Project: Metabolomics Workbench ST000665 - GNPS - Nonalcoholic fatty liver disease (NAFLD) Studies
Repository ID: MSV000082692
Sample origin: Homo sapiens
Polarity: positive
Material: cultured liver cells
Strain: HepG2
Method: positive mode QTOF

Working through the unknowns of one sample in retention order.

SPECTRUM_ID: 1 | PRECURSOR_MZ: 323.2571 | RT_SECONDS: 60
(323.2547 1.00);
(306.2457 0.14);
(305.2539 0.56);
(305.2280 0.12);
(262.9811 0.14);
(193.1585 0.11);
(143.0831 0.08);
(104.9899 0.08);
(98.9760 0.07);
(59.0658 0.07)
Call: No confident formula. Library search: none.

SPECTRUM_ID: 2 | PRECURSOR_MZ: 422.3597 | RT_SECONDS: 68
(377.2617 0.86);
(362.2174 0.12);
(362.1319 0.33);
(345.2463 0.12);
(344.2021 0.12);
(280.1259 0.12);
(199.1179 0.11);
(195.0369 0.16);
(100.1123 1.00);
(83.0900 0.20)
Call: By mass alone: 100.1123 C6H14N+. No confident formula. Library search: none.

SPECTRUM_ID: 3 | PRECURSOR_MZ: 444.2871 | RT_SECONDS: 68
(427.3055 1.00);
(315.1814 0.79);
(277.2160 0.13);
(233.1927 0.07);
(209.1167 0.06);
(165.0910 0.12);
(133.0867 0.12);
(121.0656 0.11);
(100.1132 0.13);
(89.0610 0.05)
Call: By mass alone: 133.0867 C6H13O3+, 121.0656 C8H9O+. No confident formula. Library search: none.

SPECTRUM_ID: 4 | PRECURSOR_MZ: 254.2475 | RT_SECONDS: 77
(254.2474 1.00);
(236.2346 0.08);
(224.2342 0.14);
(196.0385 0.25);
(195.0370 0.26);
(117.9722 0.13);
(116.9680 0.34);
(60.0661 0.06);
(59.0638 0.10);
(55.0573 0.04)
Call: The ion is C16H32NO+. This ion alone may not settle the call.

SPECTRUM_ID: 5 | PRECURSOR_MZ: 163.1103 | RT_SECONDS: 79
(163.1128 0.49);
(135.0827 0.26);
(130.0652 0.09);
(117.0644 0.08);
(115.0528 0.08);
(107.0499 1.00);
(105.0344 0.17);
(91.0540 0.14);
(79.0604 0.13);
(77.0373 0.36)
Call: Tentative composition C11H15O+. May be an in-source fragment. (p = 0.83).
Peak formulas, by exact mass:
  91.0540 C7H7+
  105.0344 C7H5O+
  107.0499 C7H7O+
  163.1128 C11H15O+ precursor

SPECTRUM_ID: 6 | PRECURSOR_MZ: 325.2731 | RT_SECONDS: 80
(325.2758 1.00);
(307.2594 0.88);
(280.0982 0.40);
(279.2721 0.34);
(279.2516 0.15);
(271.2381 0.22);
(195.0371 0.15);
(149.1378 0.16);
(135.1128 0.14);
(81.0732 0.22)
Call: Tentative composition C20H37O3+.

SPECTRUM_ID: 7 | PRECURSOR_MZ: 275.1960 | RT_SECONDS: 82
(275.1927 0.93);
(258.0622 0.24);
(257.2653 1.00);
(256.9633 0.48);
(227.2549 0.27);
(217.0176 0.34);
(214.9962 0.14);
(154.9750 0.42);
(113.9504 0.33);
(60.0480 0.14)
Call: Tentative composition C16H28NaO2+. This ion alone may not settle the call. Some main peaks are unassigned, so the spectrum may be mixed.

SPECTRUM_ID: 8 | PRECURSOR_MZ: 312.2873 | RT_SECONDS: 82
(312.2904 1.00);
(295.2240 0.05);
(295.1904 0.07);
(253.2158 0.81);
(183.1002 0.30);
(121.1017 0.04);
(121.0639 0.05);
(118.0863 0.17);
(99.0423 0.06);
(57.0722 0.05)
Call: Likely formula C19H38NO2 ([M]+, ion C19H38NO2+). (p = 0.76).
Peak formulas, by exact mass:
  118.0863 C5H12NO2+
  121.1017 C9H13+
  253.2158 C16H29O2+
  312.2904 C19H38NO2+ precursor

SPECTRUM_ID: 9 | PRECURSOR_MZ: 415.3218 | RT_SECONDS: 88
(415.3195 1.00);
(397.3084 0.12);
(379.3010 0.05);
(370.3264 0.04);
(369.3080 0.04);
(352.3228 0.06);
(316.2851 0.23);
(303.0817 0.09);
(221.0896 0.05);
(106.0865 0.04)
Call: Tentative composition C27H43O3+. The call may need more than this one scan.

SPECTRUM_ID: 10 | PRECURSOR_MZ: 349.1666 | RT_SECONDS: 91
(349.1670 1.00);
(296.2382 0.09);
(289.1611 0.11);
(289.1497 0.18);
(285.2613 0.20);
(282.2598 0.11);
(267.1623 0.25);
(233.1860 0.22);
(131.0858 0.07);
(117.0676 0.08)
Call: By mass alone: 131.0858 C10H11+. No confident formula. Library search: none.

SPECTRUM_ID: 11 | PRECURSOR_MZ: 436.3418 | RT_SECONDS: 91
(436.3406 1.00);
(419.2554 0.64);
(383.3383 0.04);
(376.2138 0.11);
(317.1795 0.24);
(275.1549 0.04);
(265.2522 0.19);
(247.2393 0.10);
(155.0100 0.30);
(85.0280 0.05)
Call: Tentative composition C26H46NO4+.

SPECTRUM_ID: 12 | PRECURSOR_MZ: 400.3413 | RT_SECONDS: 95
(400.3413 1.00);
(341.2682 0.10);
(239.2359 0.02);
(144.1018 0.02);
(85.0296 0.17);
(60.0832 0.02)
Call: The ion is C23H46NO4+.

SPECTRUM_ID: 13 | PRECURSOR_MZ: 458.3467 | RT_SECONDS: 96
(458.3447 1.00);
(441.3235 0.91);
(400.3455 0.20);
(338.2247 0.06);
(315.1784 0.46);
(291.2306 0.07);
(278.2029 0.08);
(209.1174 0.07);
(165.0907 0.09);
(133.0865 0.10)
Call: Precursor loses NH3 to 441.3235. By mass alone: 133.0865 C6H13O3+. No confident formula. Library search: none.

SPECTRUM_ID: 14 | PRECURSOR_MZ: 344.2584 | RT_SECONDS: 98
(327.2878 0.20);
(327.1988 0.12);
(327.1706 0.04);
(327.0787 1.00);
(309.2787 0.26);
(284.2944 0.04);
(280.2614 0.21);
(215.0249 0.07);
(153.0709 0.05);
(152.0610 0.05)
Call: Tentative composition C19H38NO2S+. The call may need more than this one scan. Some main peaks are unassigned, so the spectrum may be mixed.

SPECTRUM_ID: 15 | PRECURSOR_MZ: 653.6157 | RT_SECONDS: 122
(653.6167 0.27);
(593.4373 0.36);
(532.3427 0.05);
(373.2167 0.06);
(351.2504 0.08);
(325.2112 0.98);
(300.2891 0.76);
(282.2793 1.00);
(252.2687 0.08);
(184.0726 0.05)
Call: A weak lead: Cer 40:2;O3, C40H77NO4, [M+NH4]+. (p = 0.64).
Peak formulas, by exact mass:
  252.2687 C17H34N+
  282.2793 C18H36NO+
  300.2891 C18H38NO2+
  653.6167 C40H81N2O4+ precursor

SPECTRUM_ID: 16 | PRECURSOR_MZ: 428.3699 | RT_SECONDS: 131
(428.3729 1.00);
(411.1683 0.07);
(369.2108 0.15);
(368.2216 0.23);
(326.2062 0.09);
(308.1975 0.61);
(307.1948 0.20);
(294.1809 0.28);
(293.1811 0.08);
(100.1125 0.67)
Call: By mass alone: 100.1125 C6H14N+. No confident formula. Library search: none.

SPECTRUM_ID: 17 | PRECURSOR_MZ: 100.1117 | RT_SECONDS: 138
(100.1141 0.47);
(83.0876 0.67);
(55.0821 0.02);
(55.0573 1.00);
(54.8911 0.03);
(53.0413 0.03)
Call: The ion is C6H14N+.

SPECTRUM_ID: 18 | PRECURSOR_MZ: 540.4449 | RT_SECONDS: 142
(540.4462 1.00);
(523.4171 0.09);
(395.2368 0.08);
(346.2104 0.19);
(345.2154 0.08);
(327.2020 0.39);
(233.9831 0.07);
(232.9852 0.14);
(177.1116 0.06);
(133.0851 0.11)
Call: Likely formula C28H58O8 ([M+NH4]+, ion C28H62NO8+).

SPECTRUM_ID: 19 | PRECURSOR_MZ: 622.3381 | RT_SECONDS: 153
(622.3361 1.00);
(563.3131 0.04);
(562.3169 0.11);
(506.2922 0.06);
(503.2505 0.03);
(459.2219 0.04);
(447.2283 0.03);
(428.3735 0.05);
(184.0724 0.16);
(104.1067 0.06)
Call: Precursor loses C2H4O2 to 562.3169. By mass alone: 104.1067 C5H14NO+. Possible markers: 104.1067 (choline). No confident formula. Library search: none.

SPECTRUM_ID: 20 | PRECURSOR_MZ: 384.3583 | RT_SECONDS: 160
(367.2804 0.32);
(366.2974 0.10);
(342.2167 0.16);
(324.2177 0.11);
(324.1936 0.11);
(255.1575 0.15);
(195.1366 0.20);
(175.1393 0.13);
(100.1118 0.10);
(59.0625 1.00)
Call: By mass alone: 100.1118 C6H14N+. No confident formula. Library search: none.

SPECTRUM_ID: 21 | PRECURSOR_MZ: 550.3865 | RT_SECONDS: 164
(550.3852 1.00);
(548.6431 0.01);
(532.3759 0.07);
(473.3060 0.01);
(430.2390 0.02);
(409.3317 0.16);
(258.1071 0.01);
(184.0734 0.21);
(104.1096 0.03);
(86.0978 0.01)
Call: A weak lead: LPC 20:1, C28H56NO7P, [M+H]+. (p = 0.53).
Peak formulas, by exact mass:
  184.0734 C5H15NO4P+
  409.3317 C25H45O4+
  532.3759 C28H55NO6P+
  550.3852 C28H57NO7P+ precursor

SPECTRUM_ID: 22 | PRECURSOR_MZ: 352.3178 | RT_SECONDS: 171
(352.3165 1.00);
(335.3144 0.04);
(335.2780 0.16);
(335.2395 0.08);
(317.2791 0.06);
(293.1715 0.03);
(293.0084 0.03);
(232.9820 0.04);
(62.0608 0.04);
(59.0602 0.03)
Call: By mass alone: 62.0608 C2H8NO+, 59.0602 C2H7N2+. No confident formula. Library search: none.

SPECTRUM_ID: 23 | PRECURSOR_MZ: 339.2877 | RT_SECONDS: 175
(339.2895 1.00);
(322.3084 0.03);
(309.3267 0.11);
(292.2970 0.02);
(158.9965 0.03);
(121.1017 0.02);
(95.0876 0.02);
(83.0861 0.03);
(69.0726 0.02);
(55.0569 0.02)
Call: Tentative composition C21H39O3+. This ion alone may not settle the call.

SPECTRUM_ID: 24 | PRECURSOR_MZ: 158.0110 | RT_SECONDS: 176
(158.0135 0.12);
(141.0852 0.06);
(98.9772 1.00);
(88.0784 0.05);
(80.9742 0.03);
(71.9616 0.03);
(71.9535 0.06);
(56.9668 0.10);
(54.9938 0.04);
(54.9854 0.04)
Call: Reads as inorganic or metal-containing ion. (p = 0.80)

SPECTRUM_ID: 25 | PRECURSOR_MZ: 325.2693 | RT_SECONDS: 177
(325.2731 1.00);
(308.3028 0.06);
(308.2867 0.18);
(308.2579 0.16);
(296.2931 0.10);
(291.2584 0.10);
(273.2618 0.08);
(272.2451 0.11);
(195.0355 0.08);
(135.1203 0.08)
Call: No confident formula. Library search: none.

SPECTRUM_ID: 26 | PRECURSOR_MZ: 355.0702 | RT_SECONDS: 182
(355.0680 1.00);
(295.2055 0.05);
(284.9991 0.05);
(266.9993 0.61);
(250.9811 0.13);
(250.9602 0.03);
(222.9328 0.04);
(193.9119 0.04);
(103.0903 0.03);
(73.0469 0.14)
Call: Reads as siloxane background ion. (p = 0.95)

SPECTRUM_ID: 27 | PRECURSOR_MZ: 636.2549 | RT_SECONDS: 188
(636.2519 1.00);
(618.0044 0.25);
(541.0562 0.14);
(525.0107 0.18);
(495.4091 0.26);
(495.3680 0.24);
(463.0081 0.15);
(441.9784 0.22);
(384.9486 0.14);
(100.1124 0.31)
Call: By mass alone: 100.1124 C6H14N+. No confident formula. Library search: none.

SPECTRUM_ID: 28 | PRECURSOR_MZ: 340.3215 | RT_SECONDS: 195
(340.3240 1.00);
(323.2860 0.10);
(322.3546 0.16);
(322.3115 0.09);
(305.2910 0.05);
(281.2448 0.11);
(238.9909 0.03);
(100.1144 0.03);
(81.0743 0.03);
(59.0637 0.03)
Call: Precursor loses H2O to 322.3115. No confident formula. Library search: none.

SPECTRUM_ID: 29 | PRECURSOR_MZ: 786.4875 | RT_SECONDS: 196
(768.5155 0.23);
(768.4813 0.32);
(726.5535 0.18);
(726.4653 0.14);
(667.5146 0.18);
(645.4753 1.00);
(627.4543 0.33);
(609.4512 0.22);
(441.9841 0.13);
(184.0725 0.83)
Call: Tentative composition C41H73NO11P+. (p = 0.80).
Peak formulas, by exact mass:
  184.0725 C5H15NO4P+
  627.4543 C39H64O4P+
  645.4753 C39H65O7+
  667.5146 C39H71O8+
  768.4813 C41H71NO10P+

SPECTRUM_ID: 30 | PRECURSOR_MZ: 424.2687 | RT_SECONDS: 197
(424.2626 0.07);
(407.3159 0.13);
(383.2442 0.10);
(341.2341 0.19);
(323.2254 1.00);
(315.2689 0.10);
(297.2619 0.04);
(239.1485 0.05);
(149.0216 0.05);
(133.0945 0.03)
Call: Formula candidates: C23H38NO6+ (52% of fragment height). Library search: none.
